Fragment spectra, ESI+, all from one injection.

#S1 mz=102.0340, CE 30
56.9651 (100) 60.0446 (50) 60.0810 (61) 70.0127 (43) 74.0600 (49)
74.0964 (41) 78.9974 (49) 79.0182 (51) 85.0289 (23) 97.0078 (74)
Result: Unassigned. The spectrum may be mixed. RT 755 s.

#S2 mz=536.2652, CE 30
148.0039 (68) 393.2394 (9) 411.2512 (12) [C24H36NaO4+ (loss of C2H7NO3S)] 518.2548 (100) [C26H41NNaO6S+ (loss of H2O)] 536.2606 (24) [C26H43NNaO7S+ precursor]
Result: [M+Na]+ of C26H43NO7S; a weak lead is CC(CCC(=O)NCCS(=O)(=O)O)C1CCC2C3C(O)CC4CC(O)CCC4(C)C3CC(=O)C12C or something close to it. Likely class: Steroids and steroid derivatives. RT 759 s.

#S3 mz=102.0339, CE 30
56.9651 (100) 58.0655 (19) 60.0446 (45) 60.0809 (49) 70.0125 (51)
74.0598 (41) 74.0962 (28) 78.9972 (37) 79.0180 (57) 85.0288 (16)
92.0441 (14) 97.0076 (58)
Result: Unassigned. The spectrum may be mixed. RT 750 s.

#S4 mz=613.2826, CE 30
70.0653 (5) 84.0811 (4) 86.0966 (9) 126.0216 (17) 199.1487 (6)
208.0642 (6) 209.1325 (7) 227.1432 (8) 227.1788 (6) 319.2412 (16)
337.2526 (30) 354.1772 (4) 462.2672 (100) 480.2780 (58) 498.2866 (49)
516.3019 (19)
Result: Ion formula C26H49N2O10S2+; adduct and structure open. RT 759 s.

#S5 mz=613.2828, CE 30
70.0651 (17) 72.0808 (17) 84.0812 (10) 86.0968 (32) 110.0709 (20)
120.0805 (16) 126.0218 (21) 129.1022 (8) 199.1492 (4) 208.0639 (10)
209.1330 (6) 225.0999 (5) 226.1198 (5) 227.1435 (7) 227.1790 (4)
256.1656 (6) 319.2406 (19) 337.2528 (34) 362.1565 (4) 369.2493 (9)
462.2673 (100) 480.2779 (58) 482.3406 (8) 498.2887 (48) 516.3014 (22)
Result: Ion formula C26H49N2O10S2+; adduct and structure open. This scan alone may not settle the call. The spectrum may be mixed. RT 754 s.

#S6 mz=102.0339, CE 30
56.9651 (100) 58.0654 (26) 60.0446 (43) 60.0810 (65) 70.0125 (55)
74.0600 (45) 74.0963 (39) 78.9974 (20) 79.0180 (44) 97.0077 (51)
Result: Unassigned. The spectrum may be mixed. RT 759 s.

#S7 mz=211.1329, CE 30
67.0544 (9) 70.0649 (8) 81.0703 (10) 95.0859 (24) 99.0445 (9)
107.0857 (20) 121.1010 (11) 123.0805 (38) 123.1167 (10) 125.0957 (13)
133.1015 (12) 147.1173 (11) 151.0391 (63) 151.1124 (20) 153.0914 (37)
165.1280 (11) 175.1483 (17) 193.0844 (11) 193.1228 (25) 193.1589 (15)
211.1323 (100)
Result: Losses from the precursor: H2O to 193.1228, CH2O2 to 165.1280, C2H4O2 to 151.1124, CH2O2 + H2O to 147.1173. Low-mass fragments fit 165.1280 C11H17O+, 153.0914 C9H13O2+, 151.1124 C10H15O+, 147.1173 C11H15+, 133.1015 C10H13+, 125.0957 C8H13O+, 123.1167 C9H15+, 123.0805 C8H11O+, 121.1010 C9H13+, 107.0857 C8H11+, 99.0445 C5H7O2+, 95.0859 C7H11+, 81.0703 C6H9+, 67.0544 C5H7+. RT 751 s.

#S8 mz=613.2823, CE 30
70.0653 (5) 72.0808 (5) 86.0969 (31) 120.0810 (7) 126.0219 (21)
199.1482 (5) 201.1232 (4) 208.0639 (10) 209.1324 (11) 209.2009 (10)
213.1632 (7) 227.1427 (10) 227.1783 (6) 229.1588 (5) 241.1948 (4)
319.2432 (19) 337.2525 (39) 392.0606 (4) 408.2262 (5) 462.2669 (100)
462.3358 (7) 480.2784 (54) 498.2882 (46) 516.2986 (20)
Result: Ion formula C26H49N2O10S2+; adduct and structure open. RT 749 s.

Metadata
Acquired on: Thermo Q Exactive Orbitrap
Sample: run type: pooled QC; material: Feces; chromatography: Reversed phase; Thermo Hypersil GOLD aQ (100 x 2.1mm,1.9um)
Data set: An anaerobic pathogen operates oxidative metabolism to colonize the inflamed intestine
